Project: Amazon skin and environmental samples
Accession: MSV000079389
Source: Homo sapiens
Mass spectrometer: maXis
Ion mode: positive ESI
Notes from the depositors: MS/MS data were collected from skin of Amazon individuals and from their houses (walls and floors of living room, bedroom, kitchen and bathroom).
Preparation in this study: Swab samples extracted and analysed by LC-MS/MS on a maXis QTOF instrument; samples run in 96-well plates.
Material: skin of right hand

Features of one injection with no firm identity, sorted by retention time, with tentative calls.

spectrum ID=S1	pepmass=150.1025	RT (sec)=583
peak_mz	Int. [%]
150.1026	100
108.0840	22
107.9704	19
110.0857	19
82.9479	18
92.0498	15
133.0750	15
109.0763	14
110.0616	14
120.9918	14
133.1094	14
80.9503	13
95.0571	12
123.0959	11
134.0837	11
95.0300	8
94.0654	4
Tentative composition C8H12N3+.

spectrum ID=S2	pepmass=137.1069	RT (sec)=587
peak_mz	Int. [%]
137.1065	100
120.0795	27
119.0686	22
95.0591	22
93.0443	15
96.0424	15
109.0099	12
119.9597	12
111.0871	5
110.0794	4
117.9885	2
Losses from the precursor: NH3 to 120.0795, C3H6 to 95.0591. Small ions: 93.0443 C5H5N2+.

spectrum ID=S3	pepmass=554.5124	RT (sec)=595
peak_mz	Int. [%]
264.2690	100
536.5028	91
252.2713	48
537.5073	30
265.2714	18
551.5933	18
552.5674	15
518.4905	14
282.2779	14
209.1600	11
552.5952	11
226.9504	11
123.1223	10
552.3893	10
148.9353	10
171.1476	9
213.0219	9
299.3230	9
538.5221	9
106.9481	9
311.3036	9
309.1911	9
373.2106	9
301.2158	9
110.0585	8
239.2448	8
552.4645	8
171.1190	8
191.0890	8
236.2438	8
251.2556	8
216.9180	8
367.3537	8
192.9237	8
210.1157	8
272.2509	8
Likely the lipid Cer 34:1;O3 (C34H67NO4, [M+H]+). Estimated probability 0.74.
Assigned peaks: 264.2690 C18H34N+; 282.2779 C18H36NO+; 518.4905 C34H64NO2+; 536.5028 C34H66NO3+

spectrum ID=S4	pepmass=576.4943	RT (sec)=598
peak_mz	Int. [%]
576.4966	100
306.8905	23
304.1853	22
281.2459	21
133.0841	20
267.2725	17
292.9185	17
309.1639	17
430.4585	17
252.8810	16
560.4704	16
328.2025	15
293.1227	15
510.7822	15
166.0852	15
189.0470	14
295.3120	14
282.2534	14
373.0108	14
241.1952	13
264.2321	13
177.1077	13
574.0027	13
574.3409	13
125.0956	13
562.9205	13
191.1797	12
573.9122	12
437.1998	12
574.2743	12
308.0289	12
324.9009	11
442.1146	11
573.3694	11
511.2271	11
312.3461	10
Tentative composition C34H67NNaO4+. Another ion of the same compound would help confirm this.
